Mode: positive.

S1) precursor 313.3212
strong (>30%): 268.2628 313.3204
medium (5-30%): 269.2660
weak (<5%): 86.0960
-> [M+H]+ of C19H40N2O; probably N-[3-(dimethylamino)propyl]tetradecanamide, CCCCCCCCCCCCCC(=O)NCCCN(C)C or a near isomer. Likely class: Fatty Acyls. It comes off at 8.5 min.
Fragment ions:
- 313.3204 = C19H41N2O+ (precursor)
- 268.2628 = C17H34NO+ loss of C2H7N
Structure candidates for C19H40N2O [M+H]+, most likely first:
- N-[3-(dimethylamino)propyl]tetradecanamide, CCCCCCCCCCCCCC(=O)NCCCN(C)C (81%)
- something else (19%)

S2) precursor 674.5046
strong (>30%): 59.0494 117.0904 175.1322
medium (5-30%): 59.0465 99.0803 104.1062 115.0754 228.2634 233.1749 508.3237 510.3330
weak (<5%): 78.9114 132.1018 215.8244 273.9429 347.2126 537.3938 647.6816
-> Likely PPG (11), CC(O)COC(C)COC(C)COC(C)COC(C)COC(C)COC(C)COC(C)COC(C)COC(C)COC(C)CO (C33H68O12, [M+NH4]+). Likely class: Organooxygen compounds. It comes off at 8.7 min.
Fragment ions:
- 175.1322 = C9H19O3+
- 117.0904 = C6H13O2+
- 115.0754 = C6H11O2+
- 99.0803 = C6H11O+
- 59.0494 = C3H7O+
Structure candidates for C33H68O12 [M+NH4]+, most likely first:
- PPG (11), CC(O)COC(C)COC(C)COC(C)COC(C)COC(C)COC(C)COC(C)COC(C)COC(C)COC(C)CO (86%)
- something else (14%)

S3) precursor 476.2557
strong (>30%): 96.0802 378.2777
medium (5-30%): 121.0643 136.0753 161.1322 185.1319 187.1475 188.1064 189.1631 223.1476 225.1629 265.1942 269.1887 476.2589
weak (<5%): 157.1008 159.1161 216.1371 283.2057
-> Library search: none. Candidate ion formulas, none certain: C26H39NO5P+ (97% of fragment height). If right, neutral C26H38NO5P, [M+H]+. If C26H39NO5P+: peaks explained: 378.2777 C26H36NO+, 269.1887 C19H25O+, 265.1942 C20H25+, 225.1629 C17H21+, 223.1476 C17H19+, 216.1371 C14H18NO+, 189.1631 C14H21+, 188.1064 C12H14NO+, 187.1475 C14H19+, 185.1319 C14H17+, 161.1322 C12H17+, 157.1008 C12H13+, 136.0753 C8H10NO+, 121.0643 C8H9O+, 96.0802 C6H10N+. Precursor loses H3PO4 to 378.2777. It comes off at 8.4 min.

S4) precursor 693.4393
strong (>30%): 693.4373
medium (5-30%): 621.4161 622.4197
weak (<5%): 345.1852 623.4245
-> Likely formula C33H66O13 ([M+Na]+, ion C33H66NaO13+). Another ion of the same compound would help confirm this. It comes off at 8.7 min.

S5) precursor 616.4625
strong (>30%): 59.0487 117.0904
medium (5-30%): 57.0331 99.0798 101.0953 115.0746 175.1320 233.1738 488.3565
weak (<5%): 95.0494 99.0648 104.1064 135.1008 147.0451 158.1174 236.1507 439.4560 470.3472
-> Likely PPG (10), CC(O)COC(C)COC(C)COC(C)COC(C)COC(C)COC(C)COC(C)COC(C)COC(C)CO (C30H62O11, [M+NH4]+). Likely class: Organooxygen compounds. It comes off at 8.3 min.
Fragment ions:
- 233.1738 = C12H25O4+
- 175.1320 = C9H19O3+
- 117.0904 = C6H13O2+
- 115.0746 = C6H11O2+
- 101.0953 = C6H13O+
- 99.0798 = C6H11O+
- 59.0487 = C3H7O+
- 57.0331 = C3H5O+
Structure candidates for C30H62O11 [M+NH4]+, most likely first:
- PPG (10), CC(O)COC(C)COC(C)COC(C)COC(C)COC(C)COC(C)COC(C)COC(C)COC(C)CO (80%)
- CC(O)COC(C)COC(C)COC(C)COC(C)COCC(C)OCC(C)OCC(C)OCC(C)OCC(C)O (6%)
- something else (14%)

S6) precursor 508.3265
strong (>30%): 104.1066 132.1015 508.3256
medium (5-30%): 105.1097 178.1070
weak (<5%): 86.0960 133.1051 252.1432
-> [M+H]+ of C28H45NO7; probably CCC=CCC=CCC=CCC=CCC=CCC(=O)OCC(O)COC(OCC[N+](C)(C)C)C(=O)[O-] or a near isomer. It comes off at 8.3 min.
Fragment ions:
- 508.3256 = C28H46NO7+ (precursor)
- 178.1070 = C7H16NO4+
- 132.1015 = C6H14NO2+
- 104.1066 = C5H14NO+
Structure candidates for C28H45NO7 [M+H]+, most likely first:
- CCC=CCC=CCC=CCC=CCC=CCC(=O)OCC(O)COC(OCC[N+](C)(C)C)C(=O)[O-] (71%)
- something else (29%)

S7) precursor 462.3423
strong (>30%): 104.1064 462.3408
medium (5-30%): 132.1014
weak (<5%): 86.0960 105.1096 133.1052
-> Tentatively LDGCC 14:0, CCCCCCCCCCCCCC(=O)OCC(O)COC(OCC[N+](C)(C)C)C(=O)[O-] or a related isomer (C24H47NO7, [M+H]+). It comes off at 8.7 min.
Fragment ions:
- 462.3408 = C24H48NO7+ (precursor)
- 132.1014 = C6H14NO2+
- 104.1064 = C5H14NO+
Structure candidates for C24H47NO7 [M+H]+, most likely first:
- LDGCC 14:0, CCCCCCCCCCCCCC(=O)OCC(O)COC(OCC[N+](C)(C)C)C(=O)[O-] (63%)
- something else (37%)

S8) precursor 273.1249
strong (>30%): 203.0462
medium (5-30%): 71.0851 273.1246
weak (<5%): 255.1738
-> Tentative composition C15H22KO2+. Another ion of the same compound would help confirm this. It comes off at 8.8 min.
Fragment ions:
- 273.1246 = C15H22KO2+ (precursor)
- 203.0462 = C10H12KO2+ loss of C5H10
- 71.0851 = C5H11+

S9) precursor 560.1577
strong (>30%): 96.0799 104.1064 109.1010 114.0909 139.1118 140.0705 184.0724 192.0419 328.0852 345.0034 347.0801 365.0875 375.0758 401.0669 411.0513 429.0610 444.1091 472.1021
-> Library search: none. Formula: undetermined. Small ions: 140.0705 C7H10NO2+, 114.0909 C6H12NO+, 109.1010 C8H13+, 104.1064 C5H14NO+, 96.0799 C6H10N+. Often a marker: 104.1064 (choline); isomers are possible. It comes off at 8.4 min.

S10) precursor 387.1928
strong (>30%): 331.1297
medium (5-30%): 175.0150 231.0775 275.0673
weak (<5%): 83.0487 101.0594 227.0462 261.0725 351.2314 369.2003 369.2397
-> Tentative composition C21H27N2O5+. A better scan would help confirm this. It comes off at 8.4 min.

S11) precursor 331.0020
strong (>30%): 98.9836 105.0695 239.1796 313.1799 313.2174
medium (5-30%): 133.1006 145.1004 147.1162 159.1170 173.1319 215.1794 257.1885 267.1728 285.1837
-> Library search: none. Formula: undetermined. Small ions: 105.0695 C8H9+. It comes off at 8.2 min.

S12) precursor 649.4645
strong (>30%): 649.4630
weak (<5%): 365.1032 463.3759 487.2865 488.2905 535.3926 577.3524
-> Tentative composition C36H66NaO8+. Another ion of the same compound would help confirm this. It comes off at 8.4 min.

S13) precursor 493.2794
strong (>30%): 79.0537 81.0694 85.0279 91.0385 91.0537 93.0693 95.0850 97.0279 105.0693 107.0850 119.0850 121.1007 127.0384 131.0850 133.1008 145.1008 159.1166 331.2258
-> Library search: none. Candidate ion formulas, none certain: C27H41O8+ (100% of fragment height). If C27H41O8+: fragments: 331.2258 C21H31O3+, 159.1166 C12H15+, 145.1008 C11H13+, 133.1008 C10H13+, 131.0850 C10H11+, 127.0384 C6H7O3+, 121.1007 C9H13+, 119.0850 C9H11+, 107.0850 C8H11+, 105.0693 C8H9+, 97.0279 C5H5O2+, 95.0850 C7H11+, 93.0693 C7H9+, 91.0537 C7H7+, 91.0385 C3H7O3+, 85.0279 C4H5O2+, 81.0694 C6H9+, 79.0537 C6H7+. Precursor loses C6H10O5 to 331.2258. It comes off at 8.6 min.

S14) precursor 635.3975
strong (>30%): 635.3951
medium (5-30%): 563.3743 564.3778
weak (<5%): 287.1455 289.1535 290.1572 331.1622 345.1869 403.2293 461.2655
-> Tentative composition C30H60NaO12+. It comes off at 8.3 min.
Fragment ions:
- 635.3951 = C30H60NaO12+ (precursor)
- 563.3743 = C27H56NaO10+ loss of C3H4O2
- 345.1869 = C15H30NaO7+
- 287.1455 = C12H24NaO6+
Structure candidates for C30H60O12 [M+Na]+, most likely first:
- CCCCCCCCCOCCOCCOCCOCCOCCOCCOCCOCCOCCOCCC(=O)O (in silico) (15%)
- something else (85%)

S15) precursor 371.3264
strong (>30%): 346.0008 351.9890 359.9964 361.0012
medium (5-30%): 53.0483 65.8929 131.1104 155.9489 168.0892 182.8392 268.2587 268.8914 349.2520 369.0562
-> Ion formula C21H43N2O3+; adduct and structure open. A better scan would help confirm this. It comes off at 8.5 min.

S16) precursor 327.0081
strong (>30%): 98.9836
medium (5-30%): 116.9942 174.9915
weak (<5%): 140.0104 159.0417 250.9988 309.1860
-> Tentative composition C9H19Cl3O4P+. Likely class: Organic phosphoric acids and derivatives. It comes off at 8.2 min.
Structure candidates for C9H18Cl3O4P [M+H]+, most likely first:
- Tris(1-chloro-2-propyl)phosphate, CC(CCl)OP(=O)(OC(C)CCl)OC(C)CCl (30%)
- Tris(2-chloropropyl) phosphate, CC(Cl)COP(=O)(OCC(C)Cl)OCC(C)Cl (4%)
- something else (66%)

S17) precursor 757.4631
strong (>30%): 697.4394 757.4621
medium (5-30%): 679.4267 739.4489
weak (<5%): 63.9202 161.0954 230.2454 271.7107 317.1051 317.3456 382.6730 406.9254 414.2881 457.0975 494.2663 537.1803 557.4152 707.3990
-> Tentative composition C42H65N2O10+. It comes off at 8.2 min.
Fragment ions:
- 757.4621 = C42H65N2O10+ (precursor)
- 739.4489 = C42H63N2O9+ loss of H2O
- 697.4394 = C40H61N2O8+ loss of C2H4O2
- 317.1051 = C23H13N2+
- 161.0954 = C11H13O+
Structure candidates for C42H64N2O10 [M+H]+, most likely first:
- CNCCNCC1(O)C2OC(=O)C=C2C2C(CC3(O)C2(C)CCC2C3(O)CC3CC(C(C)C4CCCC4)CCC4C(O)CCC2(C=O)C34OC(C)=O)C1O (in silico) (5%)
- CNCCNCC1(O)C2OC(=O)C=C2C2C(CC3(OC(C)=O)C2(C)CCC2C3(O)CC3CC(C(C)C4CCCC4)CCC4C(O)CCC2(C=O)C34O)C1O (in silico) (3%)
- CNCCNCC1(O)C2OC(=O)C=C2C2C(CC3(O)C2(C)CCC2C3(O)CC3CC(C(C)C4CCCC4)CCC4C(OC(C)=O)CCC2(C=O)C34O)C1O (in silico) (3%)
- something else (89%)

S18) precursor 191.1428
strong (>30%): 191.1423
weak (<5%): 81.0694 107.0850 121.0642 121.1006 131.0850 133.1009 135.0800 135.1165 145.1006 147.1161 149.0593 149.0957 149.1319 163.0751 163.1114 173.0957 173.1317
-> Ion formula C13H19O+; adduct and structure open. It comes off at 8.1 min.
Fragment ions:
- 191.1423 = C13H19O+ (precursor)
- 173.1317 = C13H17+ loss of H2O
- 163.1114 = C11H15O+ loss of C2H4
- 149.1319 = C11H17+ loss of C2H2O
- 149.0957 = C10H13O+ loss of C3H6
- 147.1161 = C11H15+ loss of C2H4O
- 145.1006 = C11H13+ loss of C2H6O
- 135.1165 = C10H15+ loss of C3H4O
- 135.0800 = C9H11O+ loss of C4H8
- 133.1009 = C10H13+ loss of C3H6O
- 131.0850 = C10H11+ loss of C3H8O
- 121.1006 = C9H13+ loss of C4H6O
- 121.0642 = C8H9O+ loss of C5H10
- 107.0850 = C8H11+ loss of C5H8O
- 81.0694 = C6H9+

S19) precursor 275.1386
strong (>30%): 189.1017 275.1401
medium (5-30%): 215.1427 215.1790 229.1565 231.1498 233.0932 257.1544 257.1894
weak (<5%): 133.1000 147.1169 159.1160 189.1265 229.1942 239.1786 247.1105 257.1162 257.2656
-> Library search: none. Candidate ion formulas, none certain: C15H19N2O3+ (41% of fragment height). It comes off at 8.2 min.

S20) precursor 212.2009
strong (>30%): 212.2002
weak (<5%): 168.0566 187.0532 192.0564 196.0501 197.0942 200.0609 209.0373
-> Tentative composition C13H26NO+. A better scan would help confirm this. It comes off at 8.2 min.

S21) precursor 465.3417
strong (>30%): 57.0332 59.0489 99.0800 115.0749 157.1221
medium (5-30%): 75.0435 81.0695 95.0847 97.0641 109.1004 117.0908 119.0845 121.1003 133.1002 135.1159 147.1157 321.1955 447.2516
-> Likely formula C24H48O8 ([M+H]+, ion C24H49O8+). It comes off at 8.8 min.
Fragment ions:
- 157.1221 = C9H17O2+
- 147.1157 = C11H15+
- 135.1159 = C10H15+
- 133.1002 = C10H13+
- 121.1003 = C9H13+
- 119.0845 = C9H11+
- 117.0908 = C6H13O2+
- 115.0749 = C6H11O2+
- 109.1004 = C8H13+
- 99.0800 = C6H11O+
- 97.0641 = C6H9O+
- 95.0847 = C7H11+
- 81.0695 = C6H9+
- 75.0435 = C3H7O2+
- 59.0489 = C3H7O+
- 57.0332 = C3H5O+

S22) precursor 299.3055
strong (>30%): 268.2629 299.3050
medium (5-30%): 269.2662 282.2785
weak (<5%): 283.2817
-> Tentatively N-[3-(methylamino)propyl]tetradecanamide, CCCCCCCCCCCCCC(=O)NCCCNC or a related isomer (C18H38N2O, [M+H]+). It comes off at 8.5 min.
Fragment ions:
- 299.3050 = C18H39N2O+ (precursor)
- 282.2785 = C18H36NO+ loss of NH3
- 268.2629 = C17H34NO+ loss of CH5N
Structure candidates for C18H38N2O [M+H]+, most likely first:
- N-[3-(methylamino)propyl]tetradecanamide, CCCCCCCCCCCCCC(=O)NCCCNC (50%)
- something else (50%)

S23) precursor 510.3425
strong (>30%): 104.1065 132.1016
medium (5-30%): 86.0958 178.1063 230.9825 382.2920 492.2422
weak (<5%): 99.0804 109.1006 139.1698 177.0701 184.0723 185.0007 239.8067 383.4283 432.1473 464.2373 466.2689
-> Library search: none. Formula: undetermined. Small ions: 132.1016 C6H14NO2+, 104.1065 C5H14NO+, 86.0958 C5H12N+. Often a marker: 104.1065 (choline); isomers are possible. It comes off at 8.4 min.

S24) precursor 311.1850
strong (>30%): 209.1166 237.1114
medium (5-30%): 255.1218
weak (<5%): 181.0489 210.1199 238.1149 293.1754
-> Likely formula C17H26O5 ([M+H]+, ion C17H27O5+). It comes off at 8.1 min.
Fragment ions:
- 255.1218 = C13H19O5+ loss of C4H8
- 237.1114 = C13H17O4+ loss of C4H10O
- 209.1166 = C12H17O3+

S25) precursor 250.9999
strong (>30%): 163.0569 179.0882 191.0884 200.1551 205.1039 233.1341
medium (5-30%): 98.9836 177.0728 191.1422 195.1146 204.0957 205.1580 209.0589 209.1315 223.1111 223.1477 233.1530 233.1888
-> Tentative composition C6H14Cl2O4P+. A better scan would help confirm this. It comes off at 8.2 min.

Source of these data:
Source given for the study: environmental samples
Instrument: LTQ Orbitrap Elite
This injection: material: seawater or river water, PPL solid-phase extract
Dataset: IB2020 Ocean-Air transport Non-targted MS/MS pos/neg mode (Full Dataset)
